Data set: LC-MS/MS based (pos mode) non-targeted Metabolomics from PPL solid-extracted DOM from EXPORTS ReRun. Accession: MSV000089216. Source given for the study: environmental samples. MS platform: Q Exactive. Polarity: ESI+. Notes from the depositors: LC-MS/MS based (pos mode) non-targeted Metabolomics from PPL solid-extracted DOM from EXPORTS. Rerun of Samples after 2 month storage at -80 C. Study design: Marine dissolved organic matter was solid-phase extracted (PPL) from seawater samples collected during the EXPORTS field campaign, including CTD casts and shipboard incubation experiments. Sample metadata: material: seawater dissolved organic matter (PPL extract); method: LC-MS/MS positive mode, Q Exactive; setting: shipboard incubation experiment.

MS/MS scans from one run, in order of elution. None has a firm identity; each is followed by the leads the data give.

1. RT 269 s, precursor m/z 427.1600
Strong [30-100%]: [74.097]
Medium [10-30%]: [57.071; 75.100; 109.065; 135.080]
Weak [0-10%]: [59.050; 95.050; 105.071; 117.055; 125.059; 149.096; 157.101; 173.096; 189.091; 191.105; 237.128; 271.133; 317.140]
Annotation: Composition C20H27O10+; not identified further. This scan alone may not settle the call. Much of the strong signal is not assigned to this ion.

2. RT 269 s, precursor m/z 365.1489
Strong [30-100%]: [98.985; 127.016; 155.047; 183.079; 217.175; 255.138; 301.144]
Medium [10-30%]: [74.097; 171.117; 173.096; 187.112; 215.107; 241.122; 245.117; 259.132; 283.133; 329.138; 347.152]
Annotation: Composition C12H31O8P2+; not identified further.

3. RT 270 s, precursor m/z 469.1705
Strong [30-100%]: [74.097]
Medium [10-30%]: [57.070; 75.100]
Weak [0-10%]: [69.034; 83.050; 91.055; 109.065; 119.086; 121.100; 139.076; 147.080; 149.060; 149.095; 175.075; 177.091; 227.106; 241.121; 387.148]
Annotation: Small ions: 139.076 C8H11O2+, 119.086 C9H11+, 109.065 C7H9O+, 91.055 C7H7+, 83.050 C5H7O+, 74.097 C4H12N+, 69.034 C4H5O+, 57.070 C4H9+.

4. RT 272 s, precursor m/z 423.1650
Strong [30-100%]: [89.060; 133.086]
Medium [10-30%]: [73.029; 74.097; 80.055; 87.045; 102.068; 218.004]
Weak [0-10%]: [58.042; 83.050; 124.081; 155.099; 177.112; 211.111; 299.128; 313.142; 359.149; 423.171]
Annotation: Best ion formula, uncertain: C21H27O9+.
Peak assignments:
  423.171: precursor
  299.128: C18H19O4+ loss of C3H8O5
  211.111: C15H15O+
  177.112: C8H17O4+
  133.086: C6H13O3+
  89.060: C4H9O2+
  87.045: C4H7O2+
  83.050: C5H7O+
  73.029: C3H5O2+

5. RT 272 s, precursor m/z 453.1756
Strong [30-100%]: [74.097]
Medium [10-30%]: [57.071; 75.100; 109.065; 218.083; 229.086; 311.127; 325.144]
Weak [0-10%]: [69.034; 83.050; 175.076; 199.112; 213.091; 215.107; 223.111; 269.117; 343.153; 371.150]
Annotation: Best ion formula, uncertain: C22H29O10+. Much of the strong signal is not assigned to this ion.

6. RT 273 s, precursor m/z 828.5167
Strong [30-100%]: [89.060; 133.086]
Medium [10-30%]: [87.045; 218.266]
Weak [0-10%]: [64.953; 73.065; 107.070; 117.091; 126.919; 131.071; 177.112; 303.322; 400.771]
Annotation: Tentatively OCCOCCOCCOCCOCCOCCOCCOCCOCCOCCOCCOCCOCCOCCOCCOCCOCCOCCO (C36H74O19, [M+NH4]+). Likely class: Organooxygen compounds.
Structure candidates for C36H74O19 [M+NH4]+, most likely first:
  OCCOCCOCCOCCOCCOCCOCCOCCOCCOCCOCCOCCOCCOCCOCCOCCOCCOCCO, p=0.69
  not listed, p=0.31
Peak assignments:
  133.086: C6H13O3+
  131.071: C6H11O3+
  89.060: C4H9O2+
  87.045: C4H7O2+

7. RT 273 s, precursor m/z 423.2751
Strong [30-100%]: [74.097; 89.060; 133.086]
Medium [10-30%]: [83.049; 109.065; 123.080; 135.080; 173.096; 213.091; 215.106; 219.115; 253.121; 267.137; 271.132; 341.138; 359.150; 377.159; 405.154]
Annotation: Small ions: 135.080 C9H11O+, 133.086 C6H13O3+, 109.065 C7H9O+, 89.060 C4H9O2+, 83.049 C5H7O+, 74.097 C4H12N+. Commonly read as 133.086 (polyethylene glycol unit), 89.060 (polyethylene glycol unit), though other structures fit.

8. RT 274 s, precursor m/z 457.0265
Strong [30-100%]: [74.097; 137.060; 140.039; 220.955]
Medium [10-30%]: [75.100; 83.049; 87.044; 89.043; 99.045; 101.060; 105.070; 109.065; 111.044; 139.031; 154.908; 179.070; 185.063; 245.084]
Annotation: Small ions: 111.044 C6H7O2+, 109.065 C7H9O+, 105.070 C8H9+, 101.060 C5H9O2+, 99.045 C5H7O2+, 87.044 C4H7O2+, 83.049 C5H7O+, 74.097 C4H12N+.

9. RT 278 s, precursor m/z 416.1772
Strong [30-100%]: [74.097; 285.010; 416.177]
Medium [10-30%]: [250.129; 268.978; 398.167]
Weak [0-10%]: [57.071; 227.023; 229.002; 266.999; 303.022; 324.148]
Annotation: Reads as siloxane background ion.

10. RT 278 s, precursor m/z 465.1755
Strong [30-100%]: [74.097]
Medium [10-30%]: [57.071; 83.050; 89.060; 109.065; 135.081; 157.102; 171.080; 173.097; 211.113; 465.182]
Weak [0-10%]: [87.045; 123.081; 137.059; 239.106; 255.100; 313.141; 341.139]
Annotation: Small ions: 157.102 C12H13+, 135.081 C9H11O+, 123.081 C8H11O+, 109.065 C7H9O+, 89.060 C4H9O2+, 87.045 C4H7O2+, 83.050 C5H7O+, 74.097 C4H12N+. Commonly read as 89.060 (polyethylene glycol unit), though other structures fit.

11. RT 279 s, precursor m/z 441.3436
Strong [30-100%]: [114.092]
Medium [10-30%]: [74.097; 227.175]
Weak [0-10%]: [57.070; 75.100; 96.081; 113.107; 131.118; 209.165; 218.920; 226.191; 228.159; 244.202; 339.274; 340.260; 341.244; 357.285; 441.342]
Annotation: Best ion formula, uncertain: C23H45N4O4+.
Peak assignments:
  441.342: precursor
  341.244: C18H33N2O4+ loss of C5H12N2
  340.260: C18H34N3O3+ loss of C5H11NO
  244.202: C12H26N3O2+ loss of C11H19NO2
  228.159: C12H22NO3+
  227.175: C12H23N2O2+
  209.165: C12H21N2O+
  131.118: C6H15N2O+
  114.092: C6H12NO+
  96.081: C6H10N+
  74.097: C4H12N+

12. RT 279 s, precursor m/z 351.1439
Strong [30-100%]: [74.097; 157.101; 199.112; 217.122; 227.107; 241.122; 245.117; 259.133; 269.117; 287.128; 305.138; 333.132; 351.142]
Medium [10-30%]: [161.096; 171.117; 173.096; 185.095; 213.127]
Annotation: C18H23O7+; most likely C18H22O7 as [M+H]+. No structure assigned.
Peak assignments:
  351.142: precursor
  259.133: C16H19O3+ loss of C2H4O4
  245.117: C15H17O3+ loss of C3H6O4
  241.122: C16H17O2+ loss of C2H6O5
  227.107: C15H15O2+ loss of C3H8O5
  213.127: C15H17O+ loss of C3H6O6
  199.112: C14H15O+ loss of C4H8O6
  173.096: C12H13O+ loss of C6H10O6
  171.117: C13H15+ loss of C5H8O7
  161.096: C11H13O+ loss of C7H10O6
  157.101: C12H13+ loss of C6H10O7

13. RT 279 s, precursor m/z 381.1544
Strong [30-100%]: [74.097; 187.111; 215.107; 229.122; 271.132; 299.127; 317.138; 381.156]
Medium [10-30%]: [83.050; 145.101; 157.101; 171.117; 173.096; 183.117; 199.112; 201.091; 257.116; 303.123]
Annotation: C19H25O8+; most likely C19H24O8 as [M+H]+. No structure assigned.
Peak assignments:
  381.156: precursor
  303.123: C17H19O5+ loss of C2H6O3
  215.107: C14H15O2+ loss of C5H10O6
  201.091: C13H13O2+ loss of C6H12O6
  199.112: C14H15O+ loss of C5H10O7
  183.117: C14H15+ loss of C5H10O8
  173.096: C12H13O+
  171.117: C13H15+
  157.101: C12H13+
  145.101: C11H13+
  83.050: C5H7O+

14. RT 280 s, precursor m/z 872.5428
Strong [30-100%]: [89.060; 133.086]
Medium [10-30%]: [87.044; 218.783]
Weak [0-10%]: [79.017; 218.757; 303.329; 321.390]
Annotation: Likely OCCOCCOCCOCCOCCOCCOCCOCCOCCOCCOCCOCCOCCOCCOCCOCCOCCOCCOCCO (C38H78O20, [M+NH4]+). Likely class: Organooxygen compounds.
Structure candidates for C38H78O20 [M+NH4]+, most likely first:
  OCCOCCOCCOCCOCCOCCOCCOCCOCCOCCOCCOCCOCCOCCOCCOCCOCCOCCOCCO, p=0.70
  not listed, p=0.30
Peak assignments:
  133.086: C6H13O3+ from *CCOCCOCCO
  89.060: C4H9O2+ from *CCOCCO
  87.044: C4H7O2+

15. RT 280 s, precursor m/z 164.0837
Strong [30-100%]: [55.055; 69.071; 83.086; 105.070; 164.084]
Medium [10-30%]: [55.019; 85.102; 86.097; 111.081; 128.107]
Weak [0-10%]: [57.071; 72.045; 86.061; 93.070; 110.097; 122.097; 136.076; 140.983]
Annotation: Precursor loses HCl to 128.107. Small ions: 128.107 C7H14NO+, 111.081 C7H11O+, 105.070 C8H9+, 86.097 C5H12N+, 86.061 C4H8NO+, 85.102 C6H13+, 83.086 C6H11+, 72.045 C3H6NO+, 69.071 C5H9+. Commonly read as 86.097 (leucine or isoleucine immonium), though other structures fit.

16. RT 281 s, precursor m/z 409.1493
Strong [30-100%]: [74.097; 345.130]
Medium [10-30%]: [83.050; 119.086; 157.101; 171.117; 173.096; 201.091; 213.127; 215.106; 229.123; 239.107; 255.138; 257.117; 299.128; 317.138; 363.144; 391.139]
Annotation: C20H25O9+; most likely C20H24O9 as [M+H]+. No structure assigned.
Structure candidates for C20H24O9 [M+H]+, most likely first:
  Eurycomanone, C=C1C(O)C2(O)OCC34C(CC5C(C)=CC(=O)C(O)C5(C)C23)OC(=O)C(O)C14O, p=0.20
  CC1=CC(=O)C(O)C2(C)C1CC1OC(=O)C(O)C3(O)C(C)C4(O)C(=O)OCC13C42, p=0.11
  CC1C(=O)OC2C(O)C34C5CC(C(C)(C)C)C36CC(=O)OC6OC4(C(=O)O5)C12O, p=0.07
  CC1C(=O)OC2CC34C5OC(=O)C3(OC3OC(=O)C(O)C34C(C(C)(C)C)C5O)C21, p=0.04
  not listed, p=0.58
Peak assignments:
  391.139: C20H23O8+ loss of H2O
  363.144: C19H23O7+ loss of CH2O2
  255.138: C17H19O2+ loss of C3H6O7
  239.107: C16H15O2+ loss of C4H10O7
  229.123: C15H17O2+ loss of C5H8O7
  213.127: C15H17O+ loss of C5H8O8
  173.096: C12H13O+
  171.117: C13H15+
  157.101: C12H13+
  119.086: C9H11+
  83.050: C5H7O+

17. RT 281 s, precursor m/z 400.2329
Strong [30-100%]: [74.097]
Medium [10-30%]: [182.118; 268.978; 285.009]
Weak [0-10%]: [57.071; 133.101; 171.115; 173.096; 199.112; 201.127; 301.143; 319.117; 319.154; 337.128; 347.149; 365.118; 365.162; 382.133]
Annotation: Best ion formula, uncertain: C20H34NO7+. This scan alone may not settle the call.
Peak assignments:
  182.118: C10H16NO2+
  57.071: C4H9+

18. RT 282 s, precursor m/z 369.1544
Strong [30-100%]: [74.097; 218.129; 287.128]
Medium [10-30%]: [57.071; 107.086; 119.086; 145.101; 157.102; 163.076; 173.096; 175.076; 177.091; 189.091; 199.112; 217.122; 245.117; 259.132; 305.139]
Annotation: C18H25O8+; most likely C18H24O8 as [M+H]+. No structure assigned.
Peak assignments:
  305.139: C17H21O5+ loss of CH2O2 + H2O
  245.117: C15H17O3+ loss of C3H8O5
  199.112: C14H15O+ loss of C4H10O7
  189.091: C12H13O2+ loss of C6H12O6
  177.091: C11H13O2+ loss of C7H12O6
  175.076: C11H11O2+ loss of C7H14O6
  173.096: C12H13O+ loss of C6H12O7
  163.076: C10H11O2+
  157.102: C12H13+
  145.101: C11H13+
  119.086: C9H11+
  107.086: C8H11+
  57.071: C4H9+

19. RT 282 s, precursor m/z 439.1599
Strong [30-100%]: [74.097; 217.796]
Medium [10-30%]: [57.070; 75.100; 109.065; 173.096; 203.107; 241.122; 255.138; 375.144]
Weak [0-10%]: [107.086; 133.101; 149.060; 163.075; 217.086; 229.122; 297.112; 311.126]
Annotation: Best ion formula, uncertain: C21H27O10+. This scan alone may not settle the call. Much of the strong signal is not assigned to this ion.

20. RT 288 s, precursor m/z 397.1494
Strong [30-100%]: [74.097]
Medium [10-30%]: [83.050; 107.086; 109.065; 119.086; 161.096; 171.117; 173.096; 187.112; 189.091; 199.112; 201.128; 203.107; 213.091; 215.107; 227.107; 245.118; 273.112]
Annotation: C19H25O9+; most likely C19H24O9 as [M+H]+. No structure assigned.
Peak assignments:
  273.112: C16H17O4+ loss of C3H8O5
  245.118: C15H17O3+ loss of C4H8O6
  227.107: C15H15O2+ loss of C4H10O7
  215.107: C14H15O2+ loss of C5H10O7
  203.107: C13H15O2+ loss of C6H10O7
  201.128: C14H17O+ loss of C5H8O8
  199.112: C14H15O+ loss of C5H10O8
  189.091: C12H13O2+
  187.112: C13H15O+
  173.096: C12H13O+
  171.117: C13H15+
  161.096: C11H13O+
  119.086: C9H11+
  109.065: C7H9O+
  107.086: C8H11+
  83.050: C5H7O+

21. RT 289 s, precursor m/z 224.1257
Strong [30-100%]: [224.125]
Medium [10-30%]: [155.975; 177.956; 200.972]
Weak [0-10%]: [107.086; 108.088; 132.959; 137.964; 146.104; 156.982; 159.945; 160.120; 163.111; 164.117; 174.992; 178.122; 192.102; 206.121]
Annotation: Composition C10H19NNaO3+; not identified further. Another ion of the same compound would help confirm this.

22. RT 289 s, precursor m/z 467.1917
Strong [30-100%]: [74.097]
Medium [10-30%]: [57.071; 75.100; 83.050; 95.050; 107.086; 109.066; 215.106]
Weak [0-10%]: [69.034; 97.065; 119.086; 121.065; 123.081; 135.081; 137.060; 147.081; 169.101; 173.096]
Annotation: Best ion formula, uncertain: C23H31O10+. Another ion of the same compound would help confirm this. Much of the strong signal is not assigned to this ion.

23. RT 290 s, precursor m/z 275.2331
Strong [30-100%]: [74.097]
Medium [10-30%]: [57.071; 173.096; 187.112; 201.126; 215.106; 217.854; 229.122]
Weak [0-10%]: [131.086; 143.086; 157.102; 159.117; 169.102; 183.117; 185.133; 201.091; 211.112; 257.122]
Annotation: Small ions: 74.097 C4H12N+.

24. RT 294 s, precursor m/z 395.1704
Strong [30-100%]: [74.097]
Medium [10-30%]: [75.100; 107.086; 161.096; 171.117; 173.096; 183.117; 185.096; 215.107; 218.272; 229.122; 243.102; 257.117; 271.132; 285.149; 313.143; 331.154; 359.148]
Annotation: C20H27O8+; most likely C20H26O8 as [M+H]+. No structure assigned.
Structure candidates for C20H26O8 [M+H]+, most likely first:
  Glaucarubolone, CC1=CC(=O)C(O)C2(C)C1CC1OC(=O)C(O)C3C(C)C(O)C4(O)OCC13C42, p=0.13
  CC1=CC(=O)CC2(C)C1CC1OC(=O)C(O)C3(O)C4(C)OCC13C2C(O)C4O, p=0.03
  not listed, p=0.84
Peak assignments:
  331.154: C19H23O5+ loss of CH2O2 + H2O
  285.149: C18H21O3+ loss of C2H6O5
  257.117: C16H17O3+ loss of C4H10O5
  243.102: C15H15O3+ loss of C5H12O5
  229.122: C15H17O2+ loss of C5H10O6
  215.107: C14H15O2+ loss of C6H12O6
  185.096: C13H13O+
  183.117: C14H15+
  173.096: C12H13O+
  171.117: C13H15+
  161.096: C11H13O+
  107.086: C8H11+

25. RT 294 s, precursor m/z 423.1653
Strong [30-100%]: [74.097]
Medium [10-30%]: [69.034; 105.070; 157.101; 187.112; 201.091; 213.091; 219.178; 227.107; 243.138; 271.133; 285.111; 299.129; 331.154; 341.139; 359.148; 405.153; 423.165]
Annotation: Best ion formula, uncertain: C21H27O9+.
Peak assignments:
  423.165: precursor
  341.139: C20H21O5+ loss of CH6O4
  299.129: C18H19O4+ loss of C3H8O5
  271.133: C17H19O3+ loss of C4H8O6
  243.138: C16H19O2+ loss of C5H8O7
  227.107: C15H15O2+ loss of C6H12O7
  213.091: C14H13O2+
  201.091: C13H13O2+
  187.112: C13H15O+
  157.101: C12H13+
  105.070: C8H9+
  69.034: C4H5O+
